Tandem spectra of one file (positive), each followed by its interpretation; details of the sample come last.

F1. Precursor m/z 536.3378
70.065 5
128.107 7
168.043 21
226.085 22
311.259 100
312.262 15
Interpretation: Tentatively CCCCCCC=CCCCCCCCC(=O)OCC(O)COP(=O)(O)OCCNC(=O)CCCC or a related isomer (C26H50NO8P, [M+H]+). Likely class: Glycerophospholipids. (p = 0.68). Retention time: 16.1 min.
Candidates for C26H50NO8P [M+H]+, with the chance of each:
  CCCCCCC=CCCCCCCCC(=O)OCC(O)COP(=O)(O)OCCNC(=O)CCCC 0.68
  something else 0.32
Peak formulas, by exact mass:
  70.065 C4H8N+
  128.107 C7H14NO+
  168.043 C4H11NO4P+
  226.085 C7H17NO5P+
  311.259 C19H35O3+

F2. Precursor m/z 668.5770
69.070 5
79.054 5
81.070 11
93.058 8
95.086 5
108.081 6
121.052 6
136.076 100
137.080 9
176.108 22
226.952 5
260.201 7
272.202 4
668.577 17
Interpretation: Tentative composition C47H74NO+. (p = 0.56). Retention time: 22.9 min.
Peak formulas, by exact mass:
  69.070 C5H9+
  79.054 C6H7+
  81.070 C6H9+
  95.086 C7H11+
  108.081 C7H10N+
  136.076 C8H10NO+
  176.108 C11H14NO+
  260.201 C17H26NO+
  272.202 C18H26NO+
  668.577 C47H74NO+ precursor

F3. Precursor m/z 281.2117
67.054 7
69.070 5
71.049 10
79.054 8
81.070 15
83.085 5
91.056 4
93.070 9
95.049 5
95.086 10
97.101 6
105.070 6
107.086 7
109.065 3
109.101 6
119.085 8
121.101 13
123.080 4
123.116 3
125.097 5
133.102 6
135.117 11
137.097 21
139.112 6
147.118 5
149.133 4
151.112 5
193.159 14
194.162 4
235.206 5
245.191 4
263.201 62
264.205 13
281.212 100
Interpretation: Tentatively 3-Methyl-5-propyl-2-furannonanoic acid, CCCc1cc(C)c(CCCCCCCCC(=O)O)o1 or a related isomer (C17H28O3, [M+H]+). (p = 0.50). Retention time: 17.0 min.
Candidates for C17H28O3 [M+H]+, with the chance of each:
  3-Methyl-5-propyl-2-furannonanoic acid, CCCc1cc(C)c(CCCCCCCCC(=O)O)o1 0.40
  CCCc1oc(CCCCCCCC(=O)O)c(C)c1C 0.03
  9-(4-methyl-5-propylfuran-2-yl)nonanoic acid, CCCc1oc(CCCCCCCCC(=O)O)cc1C 0.03
  something else 0.54
Peak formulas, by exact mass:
  67.054 C5H7+
  69.070 C5H9+
  71.049 C4H7O+
  79.054 C6H7+
  81.070 C6H9+
  83.085 C6H11+
  93.070 C7H9+
  95.049 C6H7O+
  95.086 C7H11+
  97.101 C7H13+
  105.070 C8H9+
  107.086 C8H11+
  109.065 C7H9O+
  109.101 C8H13+
  119.085 C9H11+
  121.101 C9H13+
  123.080 C8H11O+
  123.116 C9H15+
  125.097 C8H13O+
  133.102 C10H13+
  135.117 C10H15+
  137.097 C9H13O+
  139.112 C9H15O+
  147.118 C11H15+
  149.133 C11H17+
  151.112 C10H15O+
  193.159 C13H21O+ loss of C4H8O2
  235.206 C16H27O+ loss of CH2O2
  245.191 C17H25O+ loss of 2 H2O
  263.201 C17H27O2+ loss of H2O
  281.212 C17H29O3+ precursor

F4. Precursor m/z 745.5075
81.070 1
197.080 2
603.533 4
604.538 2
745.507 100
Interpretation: Ion C38H74NaO12+, likely [M+Na]+ of C38H74O12; structure open. Another ion of the same compound would help confirm this. (p = 0.86). Retention time: 19.9 min.
Peak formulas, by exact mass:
  81.070 C6H9+
  197.080 C10H13O4+
  745.507 C38H74NaO12+ precursor

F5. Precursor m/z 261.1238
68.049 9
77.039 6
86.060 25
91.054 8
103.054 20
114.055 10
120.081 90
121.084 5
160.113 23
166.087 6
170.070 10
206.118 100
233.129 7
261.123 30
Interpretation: Tentatively cyclo(Phe-4-Hyp), O=C1C(Cc2ccccc2)N=C(O)C2CC(O)CN12 or a related isomer (C14H16N2O3, [M+H]+). (p = 0.54). Retention time: 7.6 min.
Candidates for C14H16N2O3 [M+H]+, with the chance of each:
  cyclo(Phe-4-Hyp), O=C1C(Cc2ccccc2)N=C(O)C2CC(O)CN12 0.35
  cyclo(-L-Phe-D-6-Hyp), O=C1C(Cc2ccccc2)N=C(O)C2(O)CCCN12 0.29
  3S-hydroxylcyclo(S-Pro-S-Phe), O=C1NC(Cc2ccccc2)C(=O)N2C(O)CCC12 0.04
  something else 0.32
Peak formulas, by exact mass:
  68.049 C4H6N+
  77.039 C6H5+
  86.060 C4H8NO+
  91.054 C7H7+
  103.054 C8H7+
  114.055 C5H8NO2+
  120.081 C8H10N+
  160.113 C11H14N+
  166.087 C9H12NO2+ loss of C5H5NO
  206.118 C12H16NO2+ loss of C2HNO
  233.129 C13H17N2O2+ loss of CO
  261.123 C14H17N2O3+ precursor

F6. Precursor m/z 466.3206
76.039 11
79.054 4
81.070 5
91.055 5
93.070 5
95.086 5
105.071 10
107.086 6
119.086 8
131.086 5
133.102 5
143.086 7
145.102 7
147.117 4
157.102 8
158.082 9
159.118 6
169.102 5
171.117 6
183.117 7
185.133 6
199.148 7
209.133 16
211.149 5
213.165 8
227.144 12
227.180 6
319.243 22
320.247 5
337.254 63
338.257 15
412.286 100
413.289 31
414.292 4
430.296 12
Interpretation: [M+H]+ of C26H43NO6, probably glycocholic acid, CC(CCC(=O)NCC(=O)O)C1CCC2C3C(O)CC4CC(O)CCC4(C)C3CC(O)C12C. Likely class: Steroids and steroid derivatives. (p = 0.87). Retention time: 12.1 min.
Candidates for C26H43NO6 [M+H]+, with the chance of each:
  glycocholic acid, CC(CCC(=O)NCC(=O)O)C1CCC2C3C(O)CC4CC(O)CCC4(C)C3CC(O)C12C 0.87
  something else 0.13
Peak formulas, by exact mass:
  76.039 C2H6NO2+
  79.054 C6H7+
  81.070 C6H9+
  91.055 C7H7+
  93.070 C7H9+
  95.086 C7H11+
  105.071 C8H9+
  107.086 C8H11+
  119.086 C9H11+
  131.086 C10H11+
  133.102 C10H13+
  143.086 C11H11+
  145.102 C11H13+
  147.117 C11H15+
  157.102 C12H13+
  158.082 C7H12NO3+ (piece *C(C)CCC(=O)NCC(=O)O)
  159.118 C12H15+
  169.102 C13H13+
  171.117 C13H15+
  183.117 C14H15+
  185.133 C14H17+
  199.148 C15H19+
  209.133 C16H17+
  211.149 C16H19+
  213.165 C16H21+
  227.144 C16H19O+
  227.180 C17H23+
  319.243 C24H31+
  337.254 C24H33O+
  412.286 C26H38NO3+ loss of 3 H2O
  430.296 C26H40NO4+ loss of 2 H2O

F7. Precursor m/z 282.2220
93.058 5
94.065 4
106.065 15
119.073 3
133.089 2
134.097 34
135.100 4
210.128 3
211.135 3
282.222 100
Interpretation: Tentatively N-phenyl-4-(2,4,4-trimethylpentan-2-yl)aniline, CC(C)(C)CC(C)(C)c1ccc(Nc2ccccc2)cc1 (C20H27N, [M+H]+). Likely class: Benzene and substituted derivatives. (p = 0.55). Retention time: 19.0 min.
Candidates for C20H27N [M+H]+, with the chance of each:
  N-phenyl-4-(2,4,4-trimethylpentan-2-yl)aniline, CC(C)(C)CC(C)(C)c1ccc(Nc2ccccc2)cc1 0.55
  DBDPA, CC(C)(C)c1ccc(Nc2ccc(C(C)(C)C)cc2)cc1 0.10
  4-(2-methylheptan-2-yl)-N-phenylaniline, CCCCCC(C)(C)c1ccc(Nc2ccccc2)cc1 0.06
  something else 0.29
Peak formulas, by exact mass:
  93.058 C6H7N+•
  94.065 C6H8N+
  106.065 C7H8N+
  134.097 C9H12N+
  210.128 C15H16N+ loss of C5H12
  282.222 C20H28N+ precursor

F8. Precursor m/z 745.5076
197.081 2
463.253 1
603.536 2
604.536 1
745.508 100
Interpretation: Ion C38H74NaO12+, likely [M+Na]+ of C38H74O12; structure open. Another ion of the same compound would help confirm this. (p = 0.87). Retention time: 19.9 min.
Peak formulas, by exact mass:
  197.081 C10H13O4+
  745.508 C38H74NaO12+ precursor

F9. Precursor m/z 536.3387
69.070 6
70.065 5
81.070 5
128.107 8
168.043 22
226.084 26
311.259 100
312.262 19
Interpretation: Tentatively CCCCCCC=CCCCCCCCC(=O)OCC(O)COP(=O)(O)OCCNC(=O)CCCC or a related isomer (C26H50NO8P, [M+H]+). Likely class: Glycerophospholipids. (p = 0.68). Retention time: 16.2 min.
Candidates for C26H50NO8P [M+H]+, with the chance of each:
  CCCCCCC=CCCCCCCCC(=O)OCC(O)COP(=O)(O)OCCNC(=O)CCCC 0.68
  something else 0.32
Peak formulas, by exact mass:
  69.070 C5H9+
  70.065 C4H8N+
  81.070 C6H9+
  128.107 C7H14NO+
  168.043 C4H11NO4P+
  226.084 C7H17NO5P+
  311.259 C19H35O3+

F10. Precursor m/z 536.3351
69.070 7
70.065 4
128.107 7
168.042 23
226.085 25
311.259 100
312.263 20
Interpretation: Tentatively CCCCCCC=CCCCCCCCC(=O)OCC(O)COP(=O)(O)OCCNC(=O)CCCC or a related isomer (C26H50NO8P, [M+H]+). Likely class: Glycerophospholipids. (p = 0.68). Retention time: 16.1 min.
Candidates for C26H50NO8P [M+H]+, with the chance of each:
  CCCCCCC=CCCCCCCCC(=O)OCC(O)COP(=O)(O)OCCNC(=O)CCCC 0.68
  something else 0.32
Peak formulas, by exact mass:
  69.070 C5H9+
  70.065 C4H8N+
  128.107 C7H14NO+
  168.042 C4H11NO4P+
  226.085 C7H17NO5P+
  311.259 C19H35O3+

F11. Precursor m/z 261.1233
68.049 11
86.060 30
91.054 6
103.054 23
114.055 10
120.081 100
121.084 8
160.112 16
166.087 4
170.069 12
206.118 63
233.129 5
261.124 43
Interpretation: Tentatively cyclo(Phe-4-Hyp), O=C1C(Cc2ccccc2)N=C(O)C2CC(O)CN12 or a related isomer (C14H16N2O3, [M+H]+). Likely class: Carboxylic acids and derivatives. (p = 0.54). Retention time: 7.6 min.
Candidates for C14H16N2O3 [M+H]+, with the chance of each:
  cyclo(Phe-4-Hyp), O=C1C(Cc2ccccc2)N=C(O)C2CC(O)CN12 0.35
  cyclo(-L-Phe-D-6-Hyp), O=C1C(Cc2ccccc2)N=C(O)C2(O)CCCN12 0.29
  3S-hydroxylcyclo(S-Pro-S-Phe), O=C1NC(Cc2ccccc2)C(=O)N2C(O)CCC12 0.04
  something else 0.32
Peak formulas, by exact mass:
  68.049 C4H6N+
  86.060 C4H8NO+
  91.054 C7H7+
  103.054 C8H7+
  114.055 C5H8NO2+
  120.081 C8H10N+
  160.112 C11H14N+
  166.087 C9H12NO2+ loss of C5H5NO
  170.069 C7H10N2O3+•
  206.118 C12H16NO2+ loss of C2HNO
  233.129 C13H17N2O2+ loss of CO
  261.124 C14H17N2O3+ precursor

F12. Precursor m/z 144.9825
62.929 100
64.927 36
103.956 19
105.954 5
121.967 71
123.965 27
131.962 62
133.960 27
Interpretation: Likely inorganic or metal-containing ion. (p = 0.80). Retention time: 22.6 min.

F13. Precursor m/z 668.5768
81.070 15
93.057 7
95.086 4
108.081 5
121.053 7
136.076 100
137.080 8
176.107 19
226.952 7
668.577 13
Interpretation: Tentative composition C47H74NO+. (p = 0.56). Retention time: 22.9 min.
Peak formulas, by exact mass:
  81.070 C6H9+
  95.086 C7H11+
  108.081 C7H10N+
  136.076 C8H10NO+
  176.107 C11H14NO+
  668.577 C47H74NO+ precursor

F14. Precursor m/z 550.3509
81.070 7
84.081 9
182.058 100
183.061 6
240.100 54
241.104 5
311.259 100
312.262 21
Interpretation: Tentative composition C27H53NO8P+. Likely class: Glycerophospholipids. (p = 0.54). Retention time: 16.4 min.
Candidates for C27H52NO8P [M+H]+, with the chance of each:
  CCCCCCC=CCCCCCCCC(=O)OCC(O)COP(=O)(O)OCCNC(=O)CCCCC 0.10
  something else 0.90
Peak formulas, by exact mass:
  81.070 C6H9+
  84.081 C5H10N+
  182.058 C5H13NO4P+
  240.100 C8H19NO5P+
  311.259 C19H35O3+

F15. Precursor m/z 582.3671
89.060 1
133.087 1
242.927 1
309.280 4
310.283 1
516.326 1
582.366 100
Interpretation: By mass alone: 133.087 C6H13O3+, 89.060 C4H9O2+. Possible markers: 133.087 (polyethylene glycol unit), 89.060 (polyethylene glycol unit). Formula: undetermined. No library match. Retention time: 20.1 min.

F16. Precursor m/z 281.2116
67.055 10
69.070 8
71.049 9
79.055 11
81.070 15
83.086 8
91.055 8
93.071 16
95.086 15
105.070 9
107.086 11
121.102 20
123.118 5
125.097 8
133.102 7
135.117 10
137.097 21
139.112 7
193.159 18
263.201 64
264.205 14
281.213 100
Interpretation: Tentatively 3-Methyl-5-propyl-2-furannonanoic acid, CCCc1cc(C)c(CCCCCCCCC(=O)O)o1 or a related isomer (C17H28O3, [M+H]+). (p = 0.50). Retention time: 17.0 min.
Candidates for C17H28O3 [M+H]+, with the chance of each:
  3-Methyl-5-propyl-2-furannonanoic acid, CCCc1cc(C)c(CCCCCCCCC(=O)O)o1 0.40
  CCCc1oc(CCCCCCCC(=O)O)c(C)c1C 0.03
  9-(4-methyl-5-propylfuran-2-yl)nonanoic acid, CCCc1oc(CCCCCCCCC(=O)O)cc1C 0.03
  something else 0.54
Peak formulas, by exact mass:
  67.055 C5H7+
  69.070 C5H9+
  71.049 C4H7O+
  79.055 C6H7+
  81.070 C6H9+
  83.086 C6H11+
  91.055 C7H7+
  93.071 C7H9+
  95.086 C7H11+
  105.070 C8H9+
  107.086 C8H11+
  121.102 C9H13+
  123.118 C9H15+
  125.097 C8H13O+
  133.102 C10H13+
  135.117 C10H15+
  137.097 C9H13O+
  139.112 C9H15O+
  193.159 C13H21O+ loss of C4H8O2
  263.201 C17H27O2+ loss of H2O
  281.213 C17H29O3+ precursor

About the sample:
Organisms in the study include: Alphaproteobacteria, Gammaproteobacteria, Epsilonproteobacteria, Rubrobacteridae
Mass spectrometer: maXis
Study design: Sixty difficult-to-grow marine and terrestrial bacterial strains from four phyla were cultivated and their intracellular metabolomes profiled by LC-MS/MS. The aim was to compare metabolic potential across strains and phyla and pre-select promising producers of novel natural products. The design has one extract per strain and no treatment groups.
Material: bacterial cells
Method: C18 reversed phase, positive ESI, maXis QToF
Extract: acetone extract of biomass
Title: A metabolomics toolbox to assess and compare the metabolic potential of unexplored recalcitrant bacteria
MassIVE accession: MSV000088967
